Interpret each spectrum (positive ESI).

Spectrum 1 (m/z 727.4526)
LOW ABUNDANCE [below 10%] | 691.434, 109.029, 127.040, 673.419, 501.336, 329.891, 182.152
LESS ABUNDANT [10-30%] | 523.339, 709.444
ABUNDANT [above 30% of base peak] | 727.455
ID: Low-mass fragments fit 127.040 C6H7O3+, 109.029 C6H5O2+. It comes off at 9.0 min.

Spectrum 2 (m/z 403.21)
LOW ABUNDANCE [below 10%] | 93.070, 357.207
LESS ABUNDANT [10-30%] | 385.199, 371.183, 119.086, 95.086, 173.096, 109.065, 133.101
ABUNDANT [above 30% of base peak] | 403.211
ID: Low-mass fragments fit 119.086 C9H11+, 109.065 C7H9O+, 95.086 C7H11+, 93.070 C7H9+. It comes off at 9.0 min.

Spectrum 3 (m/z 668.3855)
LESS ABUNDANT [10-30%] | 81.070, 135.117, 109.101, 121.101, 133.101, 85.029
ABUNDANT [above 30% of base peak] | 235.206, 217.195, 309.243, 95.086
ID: Low-mass fragments fit 135.117 C10H15+, 121.101 C9H13+, 109.101 C8H13+, 95.086 C7H11+, 85.029 C4H5O2+, 81.070 C6H9+. It comes off at 9.4 min.

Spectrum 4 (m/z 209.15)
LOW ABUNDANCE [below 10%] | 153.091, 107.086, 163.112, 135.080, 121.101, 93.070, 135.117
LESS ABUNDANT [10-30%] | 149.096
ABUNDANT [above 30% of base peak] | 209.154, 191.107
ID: No confident match or formula. It comes off at 9.6 min.

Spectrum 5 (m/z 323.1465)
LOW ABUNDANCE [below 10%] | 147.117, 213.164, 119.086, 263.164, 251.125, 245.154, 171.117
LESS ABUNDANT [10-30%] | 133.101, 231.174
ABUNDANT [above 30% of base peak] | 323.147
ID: Low-mass fragments fit 171.117 C13H15+, 147.117 C11H15+, 119.086 C9H11+. It comes off at 9.3 min.

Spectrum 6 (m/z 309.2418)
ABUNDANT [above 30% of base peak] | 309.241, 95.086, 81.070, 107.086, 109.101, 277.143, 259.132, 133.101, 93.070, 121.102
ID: Low-mass fragments fit 121.102 C9H13+, 109.101 C8H13+, 107.086 C8H11+, 95.086 C7H11+, 93.070 C7H9+, 81.070 C6H9+. It comes off at 9.4 min.

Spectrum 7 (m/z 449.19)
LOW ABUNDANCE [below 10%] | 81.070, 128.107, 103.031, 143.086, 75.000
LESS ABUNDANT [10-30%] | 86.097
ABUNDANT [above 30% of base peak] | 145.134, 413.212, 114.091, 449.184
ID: Low-mass fragments fit 145.134 C7H17N2O+, 143.086 C11H11+, 128.107 C7H14NO+, 114.091 C6H12NO+, 86.097 C5H12N+, 81.070 C6H9+. Often a marker: 86.097 (leucine or isoleucine immonium); isomers are possible. It comes off at 9.2 min.

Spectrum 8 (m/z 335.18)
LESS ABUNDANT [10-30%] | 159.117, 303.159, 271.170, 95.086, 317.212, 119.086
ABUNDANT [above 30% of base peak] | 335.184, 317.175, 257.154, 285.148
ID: Probably not a sample metabolite as such: calcium adduct ion, CaC14H33NO3S+. (p = 0.52). It comes off at 9.1 min.

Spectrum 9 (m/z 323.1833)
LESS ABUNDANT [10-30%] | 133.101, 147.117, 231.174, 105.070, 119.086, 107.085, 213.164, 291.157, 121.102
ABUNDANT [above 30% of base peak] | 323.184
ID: Low-mass fragments fit 147.117 C11H15+, 121.102 C9H13+, 119.086 C9H11+, 107.085 C8H11+, 105.070 C8H9+. It comes off at 9.1 min.

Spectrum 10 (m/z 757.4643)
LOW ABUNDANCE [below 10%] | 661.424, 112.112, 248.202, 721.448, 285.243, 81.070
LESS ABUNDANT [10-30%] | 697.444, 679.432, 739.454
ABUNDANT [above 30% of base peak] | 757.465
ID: Low-mass fragments fit 112.112 C7H14N+. It comes off at 9.4 min.

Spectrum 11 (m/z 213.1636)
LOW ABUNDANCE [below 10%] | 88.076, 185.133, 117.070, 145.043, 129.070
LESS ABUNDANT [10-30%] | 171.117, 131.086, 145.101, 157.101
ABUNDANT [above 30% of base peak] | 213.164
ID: Low-mass fragments fit 171.117 C13H15+, 131.086 C10H11+, 129.070 C10H9+, 117.070 C9H9+. It comes off at 9.3 min.

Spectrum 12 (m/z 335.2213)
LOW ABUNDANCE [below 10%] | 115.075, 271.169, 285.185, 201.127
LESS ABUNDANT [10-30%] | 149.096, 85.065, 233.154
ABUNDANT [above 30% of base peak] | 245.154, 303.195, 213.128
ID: Low-mass fragments fit 149.096 C10H13O+, 115.075 C6H11O2+, 85.065 C5H9O+. It comes off at 9.2 min.

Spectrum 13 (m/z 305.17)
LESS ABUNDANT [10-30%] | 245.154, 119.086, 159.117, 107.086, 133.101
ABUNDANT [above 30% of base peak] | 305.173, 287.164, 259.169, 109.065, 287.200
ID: Low-mass fragments fit 159.117 C12H15+, 119.086 C9H11+, 109.065 C7H9O+, 107.086 C8H11+. It comes off at 9.2 min.

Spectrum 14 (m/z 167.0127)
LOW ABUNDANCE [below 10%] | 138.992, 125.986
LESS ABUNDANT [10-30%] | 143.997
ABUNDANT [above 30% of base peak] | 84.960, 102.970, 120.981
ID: Reads as inorganic or metal-containing ion. (p = 0.80). It comes off at 9.0 min.

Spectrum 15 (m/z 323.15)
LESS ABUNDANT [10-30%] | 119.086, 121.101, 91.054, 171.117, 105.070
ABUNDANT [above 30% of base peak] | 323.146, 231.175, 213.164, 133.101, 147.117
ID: Low-mass fragments fit 171.117 C13H15+, 147.117 C11H15+, 121.101 C9H13+, 119.086 C9H11+, 105.070 C8H9+, 91.054 C7H7+. Often a marker: 91.054 (benzyl or tropylium); isomers are possible. It comes off at 9.4 min.

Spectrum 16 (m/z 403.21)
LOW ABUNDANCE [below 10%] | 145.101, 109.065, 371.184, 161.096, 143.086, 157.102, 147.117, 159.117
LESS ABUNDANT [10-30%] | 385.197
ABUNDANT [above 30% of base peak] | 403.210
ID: Low-mass fragments fit 159.117 C12H15+, 147.117 C11H15+, 143.086 C11H11+, 109.065 C7H9O+. It comes off at 9.4 min.

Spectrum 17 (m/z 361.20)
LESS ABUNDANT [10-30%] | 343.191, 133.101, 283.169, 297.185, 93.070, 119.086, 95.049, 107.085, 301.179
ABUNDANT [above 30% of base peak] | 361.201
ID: Low-mass fragments fit 119.086 C9H11+, 107.085 C8H11+, 95.049 C6H7O+, 93.070 C7H9+. It comes off at 9.0 min.

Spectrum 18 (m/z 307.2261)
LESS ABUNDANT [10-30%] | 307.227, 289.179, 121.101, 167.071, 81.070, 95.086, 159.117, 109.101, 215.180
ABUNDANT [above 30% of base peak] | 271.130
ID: Low-mass fragments fit 167.071 C9H11O3+, 159.117 C12H15+, 121.101 C9H13+, 109.101 C8H13+, 95.086 C7H11+, 81.070 C6H9+. It comes off at 9.6 min.

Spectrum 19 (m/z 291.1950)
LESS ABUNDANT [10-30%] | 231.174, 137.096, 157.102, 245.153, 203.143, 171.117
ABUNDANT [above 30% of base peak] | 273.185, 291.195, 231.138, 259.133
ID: Low-mass fragments fit 171.117 C13H15+, 137.096 C9H13O+. It comes off at 9.1 min.

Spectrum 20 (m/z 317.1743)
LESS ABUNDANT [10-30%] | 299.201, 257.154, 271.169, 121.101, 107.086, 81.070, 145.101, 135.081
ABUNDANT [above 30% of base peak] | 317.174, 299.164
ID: Low-mass fragments fit 135.081 C9H11O+, 121.101 C9H13+, 107.086 C8H11+, 81.070 C6H9+. It comes off at 9.4 min.

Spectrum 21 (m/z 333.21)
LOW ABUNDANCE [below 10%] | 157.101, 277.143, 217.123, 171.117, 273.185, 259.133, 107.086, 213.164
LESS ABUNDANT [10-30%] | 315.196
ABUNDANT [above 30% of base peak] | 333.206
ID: Low-mass fragments fit 171.117 C13H15+, 107.086 C8H11+. It comes off at 9.2 min.

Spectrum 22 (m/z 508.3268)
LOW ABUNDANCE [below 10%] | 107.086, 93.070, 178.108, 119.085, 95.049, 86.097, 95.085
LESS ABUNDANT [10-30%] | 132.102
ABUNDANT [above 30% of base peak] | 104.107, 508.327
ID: Low-mass fragments fit 132.102 C6H14NO2+, 107.086 C8H11+, 104.107 C5H14NO+. Often a marker: 104.107 (choline); isomers are possible. It comes off at 9.5 min.

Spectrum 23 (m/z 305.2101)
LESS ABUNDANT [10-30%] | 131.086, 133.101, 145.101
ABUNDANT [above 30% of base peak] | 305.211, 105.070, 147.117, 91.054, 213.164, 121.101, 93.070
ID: Low-mass fragments fit 147.117 C11H15+, 131.086 C10H11+, 121.101 C9H13+, 105.070 C8H9+, 93.070 C7H9+, 91.054 C7H7+. Often a marker: 91.054 (benzyl or tropylium); isomers are possible. It comes off at 9.3 min.

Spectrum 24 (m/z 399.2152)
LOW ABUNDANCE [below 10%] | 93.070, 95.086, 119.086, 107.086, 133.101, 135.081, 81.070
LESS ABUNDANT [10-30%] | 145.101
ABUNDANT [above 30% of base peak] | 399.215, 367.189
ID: Low-mass fragments fit 135.081 C9H11O+, 119.086 C9H11+, 107.086 C8H11+, 95.086 C7H11+, 93.070 C7H9+, 81.070 C6H9+. It comes off at 9.6 min.

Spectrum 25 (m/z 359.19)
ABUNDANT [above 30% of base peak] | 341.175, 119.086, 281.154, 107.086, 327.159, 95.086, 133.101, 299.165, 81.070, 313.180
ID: Low-mass fragments fit 119.086 C9H11+, 107.086 C8H11+, 95.086 C7H11+, 81.070 C6H9+. It comes off at 9.4 min.

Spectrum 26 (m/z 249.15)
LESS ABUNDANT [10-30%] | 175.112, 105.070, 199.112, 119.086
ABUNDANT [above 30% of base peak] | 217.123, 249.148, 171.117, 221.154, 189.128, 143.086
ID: Low-mass fragments fit 171.117 C13H15+, 143.086 C11H11+, 119.086 C9H11+, 105.070 C8H9+. It comes off at 9.5 min.

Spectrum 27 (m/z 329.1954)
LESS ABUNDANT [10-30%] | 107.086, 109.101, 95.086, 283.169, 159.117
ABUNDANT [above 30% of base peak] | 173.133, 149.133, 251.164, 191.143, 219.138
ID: Low-mass fragments fit 173.133 C13H17+, 149.133 C11H17+, 109.101 C8H13+, 107.086 C8H11+, 95.086 C7H11+. It comes off at 9.5 min.

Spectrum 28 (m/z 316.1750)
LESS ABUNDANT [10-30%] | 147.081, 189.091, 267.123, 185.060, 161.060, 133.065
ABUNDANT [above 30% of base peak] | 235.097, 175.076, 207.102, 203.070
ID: Unknown. It comes off at 9.0 min.

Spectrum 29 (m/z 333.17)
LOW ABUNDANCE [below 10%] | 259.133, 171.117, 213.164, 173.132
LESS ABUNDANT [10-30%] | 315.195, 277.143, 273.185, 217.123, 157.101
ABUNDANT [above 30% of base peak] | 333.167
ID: Low-mass fragments fit 173.132 C13H17+, 171.117 C13H15+. It comes off at 9.2 min.

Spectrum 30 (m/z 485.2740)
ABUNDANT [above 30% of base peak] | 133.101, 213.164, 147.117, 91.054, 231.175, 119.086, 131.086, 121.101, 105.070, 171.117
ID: Low-mass fragments fit 171.117 C13H15+, 147.117 C11H15+, 131.086 C10H11+, 121.101 C9H13+, 119.086 C9H11+, 105.070 C8H9+, 91.054 C7H7+. Often a marker: 91.054 (benzyl or tropylium); isomers are possible. It comes off at 9.3 min.

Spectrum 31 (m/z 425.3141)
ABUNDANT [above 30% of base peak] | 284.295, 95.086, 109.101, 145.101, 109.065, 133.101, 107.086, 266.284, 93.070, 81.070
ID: Low-mass fragments fit 109.101 C8H13+, 109.065 C7H9O+, 107.086 C8H11+, 95.086 C7H11+, 93.070 C7H9+, 81.070 C6H9+. It comes off at 9.3 min.

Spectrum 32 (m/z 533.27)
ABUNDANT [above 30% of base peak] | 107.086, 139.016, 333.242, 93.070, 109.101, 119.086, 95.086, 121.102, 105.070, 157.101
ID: Low-mass fragments fit 121.102 C9H13+, 119.086 C9H11+, 109.101 C8H13+, 107.086 C8H11+, 105.070 C8H9+, 95.086 C7H11+, 93.070 C7H9+. It comes off at 9.5 min.

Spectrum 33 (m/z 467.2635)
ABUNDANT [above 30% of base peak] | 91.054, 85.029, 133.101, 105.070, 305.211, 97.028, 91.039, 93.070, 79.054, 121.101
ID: Low-mass fragments fit 121.101 C9H13+, 105.070 C8H9+, 97.028 C5H5O2+, 93.070 C7H9+, 91.054 C7H7+, 91.039 C3H7O3+, 85.029 C4H5O2+, 79.054 C6H7+. Often a marker: 91.054 (benzyl or tropylium); isomers are possible. It comes off at 9.3 min.

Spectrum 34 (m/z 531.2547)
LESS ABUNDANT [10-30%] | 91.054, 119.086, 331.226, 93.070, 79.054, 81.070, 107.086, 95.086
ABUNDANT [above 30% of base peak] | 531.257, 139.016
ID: Low-mass fragments fit 119.086 C9H11+, 107.086 C8H11+, 95.086 C7H11+, 93.070 C7H9+, 91.054 C7H7+, 81.070 C6H9+, 79.054 C6H7+. Often a marker: 91.054 (benzyl or tropylium); isomers are possible. It comes off at 9.4 min.

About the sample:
Source given for the study: environmental samples
MS platform: Q Exactive
This injection: extract: PPL solid-phase extraction, methanol elution; material: seawater dissolved organic matter; method: C18 reverse phase, positive ESI, Q Exactive; latitude and longitude as deposited: 34.85 N, 121.43 W
Title: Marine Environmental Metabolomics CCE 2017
